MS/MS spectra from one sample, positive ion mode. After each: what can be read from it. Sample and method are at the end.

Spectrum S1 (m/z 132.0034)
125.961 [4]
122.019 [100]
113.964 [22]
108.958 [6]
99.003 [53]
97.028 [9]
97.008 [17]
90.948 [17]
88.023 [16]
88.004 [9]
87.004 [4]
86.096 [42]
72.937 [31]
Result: No annotation. RT 3.6 min.

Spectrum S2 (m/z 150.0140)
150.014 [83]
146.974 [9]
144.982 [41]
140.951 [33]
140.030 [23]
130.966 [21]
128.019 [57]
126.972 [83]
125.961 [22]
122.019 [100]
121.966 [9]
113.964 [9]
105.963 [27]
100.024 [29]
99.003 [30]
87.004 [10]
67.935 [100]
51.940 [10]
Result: Losses from the precursor: CO to 122.019. RT 13.2 min.

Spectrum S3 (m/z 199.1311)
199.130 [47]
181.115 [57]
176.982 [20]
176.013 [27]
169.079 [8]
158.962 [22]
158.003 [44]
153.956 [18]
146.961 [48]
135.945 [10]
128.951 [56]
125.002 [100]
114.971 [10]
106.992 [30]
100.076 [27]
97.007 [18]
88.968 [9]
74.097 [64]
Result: Unknown. RT 4.4 min.

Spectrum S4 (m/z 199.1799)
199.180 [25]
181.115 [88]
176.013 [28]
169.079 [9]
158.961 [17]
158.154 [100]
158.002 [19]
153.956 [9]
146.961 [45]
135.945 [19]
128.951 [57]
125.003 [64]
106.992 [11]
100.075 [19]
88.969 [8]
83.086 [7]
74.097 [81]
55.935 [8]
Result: Reads as inorganic or metal-containing ion. This scan alone may not settle the call. Confidence 0.78. RT 5.9 min.

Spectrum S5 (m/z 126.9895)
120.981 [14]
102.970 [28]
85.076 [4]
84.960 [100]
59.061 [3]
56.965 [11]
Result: Reads as inorganic or metal-containing ion. Confidence 0.80. RT 7.7 min.

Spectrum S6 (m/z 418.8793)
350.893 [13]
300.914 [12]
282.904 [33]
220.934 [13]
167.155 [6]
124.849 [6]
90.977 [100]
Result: Reads as inorganic or metal-containing ion. Confidence 0.80. RT 6.4 min.

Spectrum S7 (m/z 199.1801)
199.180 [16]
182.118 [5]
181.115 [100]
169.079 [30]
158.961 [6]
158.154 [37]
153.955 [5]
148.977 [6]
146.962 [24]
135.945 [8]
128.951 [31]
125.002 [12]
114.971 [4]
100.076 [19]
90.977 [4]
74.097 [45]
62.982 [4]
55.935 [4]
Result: Reads as inorganic or metal-containing ion. This scan alone may not settle the call. Confidence 0.78. RT 8.3 min.

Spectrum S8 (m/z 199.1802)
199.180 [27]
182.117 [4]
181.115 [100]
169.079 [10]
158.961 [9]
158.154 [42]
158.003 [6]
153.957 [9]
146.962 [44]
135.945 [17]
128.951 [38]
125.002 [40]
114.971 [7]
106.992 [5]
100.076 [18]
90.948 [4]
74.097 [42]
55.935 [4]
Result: Best ion formula, uncertain: C11H23N2O+. This ion alone may not settle the call. Much of the strong signal is not assigned to this ion. RT 7.6 min.

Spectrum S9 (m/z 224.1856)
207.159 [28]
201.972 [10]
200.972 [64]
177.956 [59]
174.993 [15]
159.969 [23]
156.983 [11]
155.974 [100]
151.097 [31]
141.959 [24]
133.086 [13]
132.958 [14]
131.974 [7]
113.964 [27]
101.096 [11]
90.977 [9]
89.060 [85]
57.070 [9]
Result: Ion formula C10H26NO4+; adduct and structure open. Much of the strong signal is not assigned to this ion. RT 4.3 min.

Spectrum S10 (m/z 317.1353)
317.135 [100] precursor
272.104 [2]
247.973 [2]
113.060 [55] C6H9O2+
55.018 [9] C3H3O+
Result: Best ion formula, uncertain: C16H22NaO5+. Confidence 0.55. RT 6.2 min.

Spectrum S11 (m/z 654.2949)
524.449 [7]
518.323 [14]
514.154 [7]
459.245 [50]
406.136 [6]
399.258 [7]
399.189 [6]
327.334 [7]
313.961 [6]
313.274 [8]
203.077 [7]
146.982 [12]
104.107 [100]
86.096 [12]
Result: Not annotated. RT 7.2 min.

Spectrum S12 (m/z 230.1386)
230.139 [52] precursor
207.054 [8]
171.065 [14] C8H11O4+ (C3H9N lost)
154.114 [6]
151.162 [6]
142.087 [12] C7H12NO2+ (C4H8O2 lost)
133.082 [6]
102.970 [9]
88.891 [8]
86.097 [8] C5H12N+
85.028 [100] C4H5O2+
84.960 [15]
76.051 [6]
Result: C11H20NO4+; most likely C11H19NO4 as [M+H]+. No structure assigned. Confidence 0.76. RT 0.5 min.

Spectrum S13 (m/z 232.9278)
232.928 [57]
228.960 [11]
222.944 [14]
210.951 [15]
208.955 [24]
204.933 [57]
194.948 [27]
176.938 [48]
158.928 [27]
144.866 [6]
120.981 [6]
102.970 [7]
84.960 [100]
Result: Reads as inorganic or metal-containing ion. Confidence 0.80. RT 0.2 min.

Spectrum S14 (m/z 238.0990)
238.099 [100] precursor
215.060 [3]
167.049 [19] C9H10ClN+•
166.041 [11] C9H9ClN+ (C4H8O lost)
139.031 [20] C8H8Cl+ (C5H9NO lost)
131.073 [5] C9H9N+•
121.900 [3]
76.955 [3]
72.081 [4] C4H10N+
71.073 [2]
66.881 [2]
Result: Tentatively Radafaxine, CC1NC(C)(C)COC1(O)c1cccc(Cl)c1 (C13H18ClNO2, [M+H-H2O]+). Confidence 0.64. RT 3.8 min.
Structure candidates for C13H18ClNO2 [M+H-H2O]+, most likely first: Radafaxine, CC1NC(C)(C)COC1(O)c1cccc(Cl)c1 (64%); hydroxybupropion, CC(NC(C)(C)CO)C(=O)c1cccc(Cl)c1 (23%); not listed (13%)

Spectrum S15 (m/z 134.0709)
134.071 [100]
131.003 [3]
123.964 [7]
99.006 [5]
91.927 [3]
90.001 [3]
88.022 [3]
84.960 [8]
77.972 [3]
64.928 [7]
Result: Ion formula C7H8N3+; adduct and structure open. This scan alone may not settle the call. RT 7.0 min.

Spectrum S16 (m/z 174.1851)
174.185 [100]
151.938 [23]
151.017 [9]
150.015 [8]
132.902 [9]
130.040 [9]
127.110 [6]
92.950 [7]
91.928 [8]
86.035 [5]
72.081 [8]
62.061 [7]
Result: C10H24NO+; most likely C10H23NO as [M+H]+. No structure assigned. RT 4.3 min.

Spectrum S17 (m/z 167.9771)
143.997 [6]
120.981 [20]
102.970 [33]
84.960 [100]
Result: Reads as inorganic or metal-containing ion. Confidence 0.80. RT 14.2 min.

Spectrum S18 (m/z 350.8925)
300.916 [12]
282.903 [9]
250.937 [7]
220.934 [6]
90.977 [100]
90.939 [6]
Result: Reads as inorganic or metal-containing ion. Confidence 0.80. RT 4.6 min.

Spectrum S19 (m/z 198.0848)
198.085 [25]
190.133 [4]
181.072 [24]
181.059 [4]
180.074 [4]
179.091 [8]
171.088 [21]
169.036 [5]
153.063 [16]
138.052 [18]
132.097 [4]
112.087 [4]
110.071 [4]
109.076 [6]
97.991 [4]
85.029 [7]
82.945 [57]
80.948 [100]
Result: Best ion formula, uncertain: C6H13N3NaO3+. The call may need more than this one scan. Much of the strong signal is not assigned to this ion. RT 0.3 min.

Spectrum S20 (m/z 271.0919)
248.900 [9]
233.888 [5]
212.104 [5]
192.911 [15]
140.034 [24] C6H6NO3+
139.050 [100] C6H7N2O2+
85.028 [5] C4H5O2+
84.960 [9]
82.945 [5]
79.101 [4]
Result: C11H15N2O6+; most likely C11H14N2O6 as [M+H]+. No structure assigned. Confidence 0.89. RT 0.5 min.
Structure candidates for C11H14N2O6 [M+H]+, most likely first: 1 Beta-ribofuranosylpyridin-4-one 3-carboxamide, NC(=O)c1cn(C2OC(CO)C(O)C2O)ccc1=O (9%); NC(=O)c1cccn(C2OC(CO)C(O)C2O)c1=O (7%); not listed (84%)

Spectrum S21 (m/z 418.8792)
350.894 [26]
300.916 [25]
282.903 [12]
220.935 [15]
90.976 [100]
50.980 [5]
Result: Reads as inorganic or metal-containing ion. Confidence 0.80. RT 5.9 min.

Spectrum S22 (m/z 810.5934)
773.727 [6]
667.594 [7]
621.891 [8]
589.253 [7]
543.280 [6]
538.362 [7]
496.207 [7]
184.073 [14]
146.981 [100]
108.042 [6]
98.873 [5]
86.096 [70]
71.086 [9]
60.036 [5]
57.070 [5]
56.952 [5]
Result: Unassigned. RT 12.8 min.

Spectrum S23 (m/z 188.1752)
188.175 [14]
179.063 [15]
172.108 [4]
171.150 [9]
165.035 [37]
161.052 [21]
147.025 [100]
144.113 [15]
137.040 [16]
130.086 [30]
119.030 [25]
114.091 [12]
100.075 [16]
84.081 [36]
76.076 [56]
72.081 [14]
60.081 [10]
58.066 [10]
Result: Ion formula C9H22N3O+; adduct and structure open. RT 0.3 min.

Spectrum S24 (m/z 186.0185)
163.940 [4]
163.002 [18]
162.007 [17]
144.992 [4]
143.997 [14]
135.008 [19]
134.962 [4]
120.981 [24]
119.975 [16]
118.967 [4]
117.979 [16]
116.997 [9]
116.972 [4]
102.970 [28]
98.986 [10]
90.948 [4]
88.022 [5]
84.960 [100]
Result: Reads as calcium adduct ion (CaC4H8N3O3+). Confidence 0.61. RT 5.8 min.

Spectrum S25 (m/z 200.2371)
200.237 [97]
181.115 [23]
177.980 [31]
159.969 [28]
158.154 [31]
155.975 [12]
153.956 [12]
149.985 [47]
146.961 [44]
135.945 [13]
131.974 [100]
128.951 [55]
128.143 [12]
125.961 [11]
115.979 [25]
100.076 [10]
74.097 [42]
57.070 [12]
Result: Best ion formula, uncertain: C13H30N+. Much of the strong signal is not assigned to this ion. RT 6.2 min.

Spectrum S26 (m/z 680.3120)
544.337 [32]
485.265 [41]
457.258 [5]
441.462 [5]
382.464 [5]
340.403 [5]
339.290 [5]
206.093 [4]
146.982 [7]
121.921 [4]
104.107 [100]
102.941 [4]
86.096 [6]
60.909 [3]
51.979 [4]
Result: Not annotated. RT 7.3 min.

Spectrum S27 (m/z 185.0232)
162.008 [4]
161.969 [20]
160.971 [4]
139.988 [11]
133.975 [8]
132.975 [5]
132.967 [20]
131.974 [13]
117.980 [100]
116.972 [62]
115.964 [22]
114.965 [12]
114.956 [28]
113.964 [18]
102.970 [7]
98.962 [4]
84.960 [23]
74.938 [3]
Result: Reads as inorganic or metal-containing ion. Confidence 0.80. RT 8.6 min.

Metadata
Organism or sample type: Homo sapiens
Acquired on: Q Exactive
Study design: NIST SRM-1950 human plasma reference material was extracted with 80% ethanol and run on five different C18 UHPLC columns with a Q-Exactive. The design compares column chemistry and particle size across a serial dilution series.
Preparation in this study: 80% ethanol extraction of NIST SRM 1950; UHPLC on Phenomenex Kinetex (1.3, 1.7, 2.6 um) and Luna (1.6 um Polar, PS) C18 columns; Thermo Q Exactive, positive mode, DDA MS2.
Sample: dose: dilution factor 5; material: serum (NIST SRM 1950); extract: 80% ethanol; method: Kinetex 2.6 um C18
Project: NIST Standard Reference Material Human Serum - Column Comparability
